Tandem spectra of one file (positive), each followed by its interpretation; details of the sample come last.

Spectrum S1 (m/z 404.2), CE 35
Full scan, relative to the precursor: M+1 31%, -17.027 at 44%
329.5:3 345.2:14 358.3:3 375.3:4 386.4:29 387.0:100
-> Tentative composition C22H30NO6+. This spectrum alone may not be enough to confirm it. RT 2191 s.

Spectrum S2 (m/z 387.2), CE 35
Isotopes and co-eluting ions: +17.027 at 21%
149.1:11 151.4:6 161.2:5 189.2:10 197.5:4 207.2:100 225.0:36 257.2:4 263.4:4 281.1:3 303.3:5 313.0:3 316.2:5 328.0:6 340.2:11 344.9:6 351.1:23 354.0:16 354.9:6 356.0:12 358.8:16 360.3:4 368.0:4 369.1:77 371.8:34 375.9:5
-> Tentative composition C19H31O8+. This spectrum alone may not be enough to confirm it. RT 1172 s.

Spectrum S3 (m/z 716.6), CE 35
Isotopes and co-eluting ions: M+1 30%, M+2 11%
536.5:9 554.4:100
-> Tentative composition C40H78NO9+. This spectrum alone may not be enough to confirm it. RT 2761 s.

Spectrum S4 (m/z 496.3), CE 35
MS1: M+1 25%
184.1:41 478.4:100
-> Tentative composition C24H51NO7P+. This spectrum alone may not be enough to confirm it. RT 2511 s.
